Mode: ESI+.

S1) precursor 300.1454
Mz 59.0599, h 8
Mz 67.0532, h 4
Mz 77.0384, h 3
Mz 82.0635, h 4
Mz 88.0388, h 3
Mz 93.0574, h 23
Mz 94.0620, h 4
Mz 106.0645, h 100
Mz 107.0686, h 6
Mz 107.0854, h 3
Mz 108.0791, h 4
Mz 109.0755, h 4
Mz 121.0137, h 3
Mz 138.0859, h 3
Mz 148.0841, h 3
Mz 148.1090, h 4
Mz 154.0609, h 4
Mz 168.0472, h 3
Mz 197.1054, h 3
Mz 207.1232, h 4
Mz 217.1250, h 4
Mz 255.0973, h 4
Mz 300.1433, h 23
Small ions: 106.0645 C7H8N+, 59.0599 C2H7N2+. Ranked ion formulas (unconfirmed): C15H18N5O2+ (62% of fragment height); C14H22NO6+ (48% of fragment height). Observed at 592 s.

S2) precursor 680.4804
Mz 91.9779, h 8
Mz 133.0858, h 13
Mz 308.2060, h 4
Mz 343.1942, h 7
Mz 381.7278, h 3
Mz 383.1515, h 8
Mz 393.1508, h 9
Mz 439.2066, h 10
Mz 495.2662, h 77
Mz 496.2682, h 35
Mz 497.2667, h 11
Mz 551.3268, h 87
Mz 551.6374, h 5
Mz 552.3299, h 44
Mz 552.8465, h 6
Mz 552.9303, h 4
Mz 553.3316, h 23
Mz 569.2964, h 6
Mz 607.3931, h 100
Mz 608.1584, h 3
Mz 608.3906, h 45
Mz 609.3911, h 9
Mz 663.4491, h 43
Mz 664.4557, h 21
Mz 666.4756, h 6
Fragment formulas: 607.3931 C38H56O4P+, 551.3268 C34H48O4P+. Ion formula probably C42H67NO4P+. Observed at 597 s.

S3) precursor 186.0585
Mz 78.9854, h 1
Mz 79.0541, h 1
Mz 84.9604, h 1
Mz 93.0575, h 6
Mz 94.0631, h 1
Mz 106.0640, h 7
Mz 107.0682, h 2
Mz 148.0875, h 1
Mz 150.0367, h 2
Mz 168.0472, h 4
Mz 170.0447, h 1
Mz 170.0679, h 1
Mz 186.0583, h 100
Mass differences fit H2O to 168.0472, 2 H2O to 150.0367. Likely formula C8H11NO2S ([M+H]+, ion C8H12NO2S+). Observed at 599 s.

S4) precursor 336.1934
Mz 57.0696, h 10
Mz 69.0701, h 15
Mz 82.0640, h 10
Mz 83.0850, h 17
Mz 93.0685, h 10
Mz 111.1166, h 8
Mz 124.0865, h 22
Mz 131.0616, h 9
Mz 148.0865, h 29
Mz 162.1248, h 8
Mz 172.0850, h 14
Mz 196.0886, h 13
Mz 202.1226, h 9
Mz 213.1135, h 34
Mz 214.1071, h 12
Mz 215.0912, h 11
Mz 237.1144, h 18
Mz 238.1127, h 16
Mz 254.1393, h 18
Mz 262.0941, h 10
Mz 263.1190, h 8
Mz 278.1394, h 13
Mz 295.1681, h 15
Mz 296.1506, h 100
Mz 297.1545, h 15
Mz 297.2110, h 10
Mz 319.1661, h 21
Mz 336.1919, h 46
Mass differences fit NH3 to 319.1661. Small ions: 148.0865 C8H10N3+, 124.0865 C6H10N3+, 83.0850 C6H11+, 69.0701 C5H9+, 57.0696 C4H9+. Observed at 600 s.

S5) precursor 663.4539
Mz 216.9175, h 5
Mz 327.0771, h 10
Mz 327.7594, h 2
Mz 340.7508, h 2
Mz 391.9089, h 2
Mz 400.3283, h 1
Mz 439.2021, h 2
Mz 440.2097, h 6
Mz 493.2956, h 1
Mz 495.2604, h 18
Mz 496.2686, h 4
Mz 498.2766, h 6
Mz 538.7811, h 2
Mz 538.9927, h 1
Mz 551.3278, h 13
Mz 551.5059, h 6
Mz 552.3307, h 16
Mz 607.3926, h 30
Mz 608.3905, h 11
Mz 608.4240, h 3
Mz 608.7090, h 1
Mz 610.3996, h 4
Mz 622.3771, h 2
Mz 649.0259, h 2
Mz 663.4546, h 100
Composition C42H64O4P+; not identified further. A better scan would help confirm this. Observed at 615 s.

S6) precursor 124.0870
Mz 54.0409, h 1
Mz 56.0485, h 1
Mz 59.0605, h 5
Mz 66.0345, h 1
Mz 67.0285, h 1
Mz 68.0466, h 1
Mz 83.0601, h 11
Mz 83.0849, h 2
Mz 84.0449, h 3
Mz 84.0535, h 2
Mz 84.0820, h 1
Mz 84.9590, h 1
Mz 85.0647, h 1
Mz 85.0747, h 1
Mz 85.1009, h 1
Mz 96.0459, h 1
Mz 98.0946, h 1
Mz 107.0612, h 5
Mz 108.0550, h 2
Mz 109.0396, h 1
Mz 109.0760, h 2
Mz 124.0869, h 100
Mass differences fit NH3 to 107.0612. Composition C6H10N3+; not identified further. A better scan would help confirm this. Observed at 617 s.

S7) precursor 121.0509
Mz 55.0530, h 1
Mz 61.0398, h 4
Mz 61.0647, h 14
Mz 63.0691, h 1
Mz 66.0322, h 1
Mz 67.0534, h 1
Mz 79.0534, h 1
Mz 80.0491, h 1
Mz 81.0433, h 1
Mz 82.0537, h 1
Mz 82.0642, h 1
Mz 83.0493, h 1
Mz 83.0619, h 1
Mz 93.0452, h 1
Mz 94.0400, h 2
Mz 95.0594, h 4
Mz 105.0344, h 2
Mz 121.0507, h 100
Mass differences fit HCN to 94.0400. Ion formula probably C5H5N4+. Observed at 626 s.

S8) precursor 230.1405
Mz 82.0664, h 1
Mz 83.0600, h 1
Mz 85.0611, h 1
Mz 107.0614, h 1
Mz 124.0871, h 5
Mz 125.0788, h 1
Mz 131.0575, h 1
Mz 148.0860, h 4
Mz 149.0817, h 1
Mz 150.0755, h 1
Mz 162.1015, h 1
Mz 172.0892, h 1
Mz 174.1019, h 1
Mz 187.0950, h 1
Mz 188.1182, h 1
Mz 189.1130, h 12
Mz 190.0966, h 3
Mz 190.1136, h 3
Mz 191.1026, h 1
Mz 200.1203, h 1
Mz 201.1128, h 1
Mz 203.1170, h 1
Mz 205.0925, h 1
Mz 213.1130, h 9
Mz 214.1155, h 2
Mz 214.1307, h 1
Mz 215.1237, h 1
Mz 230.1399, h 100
Mass differences fit NH3 to 213.1130. Ion formula probably C12H16N5+. A better scan would help confirm this. Observed at 635 s.

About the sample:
Organism: Mus musculus
Material: gastric corpus isolated glands
Method: lipidomics CSH positive MS/MS
Study: Metabolomics Workbench ST000354 - GNPS - Metabolite comparison of mouse gastric tissue and glands
Repository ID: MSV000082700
